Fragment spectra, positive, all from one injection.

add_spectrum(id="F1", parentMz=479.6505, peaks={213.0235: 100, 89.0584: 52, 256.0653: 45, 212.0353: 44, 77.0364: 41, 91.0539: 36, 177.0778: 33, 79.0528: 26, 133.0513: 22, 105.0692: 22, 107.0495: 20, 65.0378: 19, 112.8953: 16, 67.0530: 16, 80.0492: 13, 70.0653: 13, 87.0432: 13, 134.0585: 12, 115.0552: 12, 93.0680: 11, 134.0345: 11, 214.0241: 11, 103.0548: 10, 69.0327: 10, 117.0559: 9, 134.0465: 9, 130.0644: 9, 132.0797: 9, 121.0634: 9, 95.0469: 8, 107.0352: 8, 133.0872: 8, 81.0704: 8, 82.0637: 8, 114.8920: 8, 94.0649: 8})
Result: Fragments with one fitting formula: 134.0465 C5H4N5+, 133.0513 C6H5N4+, 107.0495 C7H7O+, 107.0352 C4H3N4+, 103.0548 C8H7+, 94.0649 C6H8N+, 91.0539 C7H7+, 81.0704 C6H9+, 80.0492 C5H6N+, 70.0653 C4H8N+. Often a marker: 91.0539 (benzyl or tropylium); isomers are possible. tR 2.6 min.

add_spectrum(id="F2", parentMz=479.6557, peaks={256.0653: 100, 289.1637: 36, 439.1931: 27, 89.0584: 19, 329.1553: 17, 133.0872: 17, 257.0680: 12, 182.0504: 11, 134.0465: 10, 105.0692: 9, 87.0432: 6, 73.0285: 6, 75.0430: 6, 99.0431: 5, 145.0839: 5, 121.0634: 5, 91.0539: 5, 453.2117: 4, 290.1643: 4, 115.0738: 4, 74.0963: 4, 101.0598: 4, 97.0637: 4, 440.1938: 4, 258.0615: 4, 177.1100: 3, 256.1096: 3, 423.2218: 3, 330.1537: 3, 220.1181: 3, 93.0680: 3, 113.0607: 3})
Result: Fragments with one fitting formula: 134.0465 C5H4N5+, 73.0285 C3H5O2+. tR 2.6 min.

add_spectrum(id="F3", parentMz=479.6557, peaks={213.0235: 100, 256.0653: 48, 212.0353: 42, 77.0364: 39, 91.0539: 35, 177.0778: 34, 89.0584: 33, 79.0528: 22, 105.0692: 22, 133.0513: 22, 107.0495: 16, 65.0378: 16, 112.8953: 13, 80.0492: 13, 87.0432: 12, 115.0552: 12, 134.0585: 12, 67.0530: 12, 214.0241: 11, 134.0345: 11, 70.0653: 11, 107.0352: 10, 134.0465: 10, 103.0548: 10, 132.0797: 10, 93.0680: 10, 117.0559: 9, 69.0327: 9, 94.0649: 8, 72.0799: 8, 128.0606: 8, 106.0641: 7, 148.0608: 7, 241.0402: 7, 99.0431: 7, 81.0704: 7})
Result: Fragments with one fitting formula: 148.0608 C5H10NO4+, 134.0465 C5H4N5+, 133.0513 C6H5N4+, 107.0495 C7H7O+, 107.0352 C4H3N4+, 103.0548 C8H7+, 94.0649 C6H8N+, 91.0539 C7H7+, 81.0704 C6H9+, 80.0492 C5H6N+, 70.0653 C4H8N+. Often a marker: 91.0539 (benzyl or tropylium); isomers are possible. tR 2.6 min.

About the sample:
Study organism: Water
Sample: method: in-house method, reversed-phase LC-HRMS; material: river water passive sampler extract
MassIVE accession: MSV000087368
